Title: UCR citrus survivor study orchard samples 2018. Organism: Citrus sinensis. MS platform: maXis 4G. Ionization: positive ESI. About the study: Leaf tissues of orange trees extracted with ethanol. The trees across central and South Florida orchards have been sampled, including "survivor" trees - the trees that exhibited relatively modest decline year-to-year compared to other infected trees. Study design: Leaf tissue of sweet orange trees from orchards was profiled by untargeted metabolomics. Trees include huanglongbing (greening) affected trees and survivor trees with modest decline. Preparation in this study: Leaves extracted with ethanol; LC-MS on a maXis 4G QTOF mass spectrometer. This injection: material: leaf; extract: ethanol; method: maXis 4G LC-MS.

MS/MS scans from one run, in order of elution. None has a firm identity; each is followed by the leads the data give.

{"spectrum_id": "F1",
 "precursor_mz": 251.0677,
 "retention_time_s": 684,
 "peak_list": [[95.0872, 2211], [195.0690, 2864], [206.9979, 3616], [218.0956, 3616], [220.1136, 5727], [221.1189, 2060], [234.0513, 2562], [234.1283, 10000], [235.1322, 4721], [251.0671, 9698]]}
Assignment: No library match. Formula: undetermined.

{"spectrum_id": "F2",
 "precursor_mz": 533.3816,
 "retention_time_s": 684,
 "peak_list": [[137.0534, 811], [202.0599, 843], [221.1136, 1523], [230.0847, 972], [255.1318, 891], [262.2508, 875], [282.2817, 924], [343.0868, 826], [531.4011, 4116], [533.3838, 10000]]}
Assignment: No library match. Formula: undetermined.

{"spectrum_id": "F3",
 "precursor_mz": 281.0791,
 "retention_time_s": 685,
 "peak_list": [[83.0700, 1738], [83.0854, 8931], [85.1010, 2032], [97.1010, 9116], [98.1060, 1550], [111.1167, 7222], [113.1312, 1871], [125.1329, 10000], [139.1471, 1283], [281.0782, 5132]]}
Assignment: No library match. Formula: undetermined. Low-mass fragments fit 113.1312 C8H17+, 111.1167 C8H15+, 97.1010 C7H13+, 85.1010 C6H13+, 83.0854 C6H11+.

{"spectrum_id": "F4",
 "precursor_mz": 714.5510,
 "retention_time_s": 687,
 "peak_list": [[250.2530, 1282], [262.2519, 10000, "C18H32N+"], [263.2557, 2313], [280.2619, 1097, "C18H34NO+"], [516.4772, 1514, "C34H62NO2+ (loss of C6H14O7)"], [517.4789, 602], [534.4883, 3821], [535.4899, 1460], [696.5380, 4180, "C40H74NO8+ (loss of H2O)"], [697.5421, 2347, "C40H75NO8+•"]]}
Assignment: Tentatively the lipid HexCer 34:2;O3 (C40H75NO9, [M+H]+).

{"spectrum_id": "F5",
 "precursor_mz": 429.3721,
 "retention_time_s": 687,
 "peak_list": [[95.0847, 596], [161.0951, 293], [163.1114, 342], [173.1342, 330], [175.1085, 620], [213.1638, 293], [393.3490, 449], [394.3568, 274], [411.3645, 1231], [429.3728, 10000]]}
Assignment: The ion is C29H49O2+. A better scan would help confirm this.

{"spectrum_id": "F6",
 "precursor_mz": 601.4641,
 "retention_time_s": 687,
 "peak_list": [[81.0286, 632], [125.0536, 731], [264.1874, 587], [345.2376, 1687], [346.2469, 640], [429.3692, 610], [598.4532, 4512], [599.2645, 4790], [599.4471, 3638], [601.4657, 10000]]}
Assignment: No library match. Formula: undetermined.

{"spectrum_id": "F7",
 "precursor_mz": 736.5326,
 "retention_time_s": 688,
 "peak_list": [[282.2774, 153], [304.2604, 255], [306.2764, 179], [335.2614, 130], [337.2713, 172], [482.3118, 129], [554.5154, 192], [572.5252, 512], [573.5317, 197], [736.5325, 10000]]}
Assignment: Ion formula probably C40H75NNaO9+. A better scan would help confirm this.

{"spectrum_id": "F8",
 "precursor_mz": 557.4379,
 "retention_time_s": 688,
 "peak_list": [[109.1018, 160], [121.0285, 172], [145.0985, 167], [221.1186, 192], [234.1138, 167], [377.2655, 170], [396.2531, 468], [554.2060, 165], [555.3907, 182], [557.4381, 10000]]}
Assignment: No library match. Formula: undetermined.

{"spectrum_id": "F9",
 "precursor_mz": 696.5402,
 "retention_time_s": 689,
 "peak_list": [[250.2505, 1522, "C17H32N+"], [262.2521, 10000, "C18H32N+"], [263.2546, 1549], [264.2583, 786], [280.2640, 864], [516.4766, 1829, "C34H62NO2+ (loss of C6H12O6)"], [517.4761, 975, "C38H61+ (loss of C2H13NO8)"], [518.4948, 1098], [534.4885, 764], [696.5388, 7715, "precursor"]]}
Assignment: C40H74NO8+; most likely C40H73NO8 as [M+H]+. No structure assigned. Class: Sphingolipids. A better scan would help confirm this.

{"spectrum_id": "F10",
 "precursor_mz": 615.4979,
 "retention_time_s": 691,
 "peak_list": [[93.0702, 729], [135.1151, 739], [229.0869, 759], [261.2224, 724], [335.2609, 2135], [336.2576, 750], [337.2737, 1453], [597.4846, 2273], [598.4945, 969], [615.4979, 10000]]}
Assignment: C39H67O5+; most likely C39H66O5 as [M+H]+. No structure assigned.

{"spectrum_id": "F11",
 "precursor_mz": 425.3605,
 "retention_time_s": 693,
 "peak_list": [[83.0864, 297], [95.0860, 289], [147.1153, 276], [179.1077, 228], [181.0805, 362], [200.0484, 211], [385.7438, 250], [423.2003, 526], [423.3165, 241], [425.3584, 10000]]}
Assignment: Ion formula probably C26H49O4+. A better scan would help confirm this.

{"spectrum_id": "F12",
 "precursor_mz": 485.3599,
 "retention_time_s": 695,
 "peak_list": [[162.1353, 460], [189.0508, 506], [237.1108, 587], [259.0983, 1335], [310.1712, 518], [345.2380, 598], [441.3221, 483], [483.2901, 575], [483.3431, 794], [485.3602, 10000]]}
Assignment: Ion formula probably C29H50NaO4+. Another ion of the same compound would help confirm this.

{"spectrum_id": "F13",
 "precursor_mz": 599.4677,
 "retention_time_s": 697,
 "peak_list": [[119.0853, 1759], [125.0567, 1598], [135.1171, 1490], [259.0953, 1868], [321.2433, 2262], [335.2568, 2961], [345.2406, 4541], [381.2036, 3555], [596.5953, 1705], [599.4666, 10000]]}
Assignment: The ion is C38H63O5+. A better scan would help confirm this.

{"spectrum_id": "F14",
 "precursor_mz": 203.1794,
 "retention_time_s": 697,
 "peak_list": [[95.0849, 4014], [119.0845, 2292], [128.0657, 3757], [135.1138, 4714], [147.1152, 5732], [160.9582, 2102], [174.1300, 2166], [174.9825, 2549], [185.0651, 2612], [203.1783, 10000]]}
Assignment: The ion is C15H23+. Some main peaks are unassigned, so the spectrum may be mixed.

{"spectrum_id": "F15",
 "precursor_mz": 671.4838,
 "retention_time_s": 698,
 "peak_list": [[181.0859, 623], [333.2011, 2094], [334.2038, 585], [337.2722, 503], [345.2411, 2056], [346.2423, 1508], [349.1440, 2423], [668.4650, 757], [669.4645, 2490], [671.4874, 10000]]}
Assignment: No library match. Formula: undetermined.
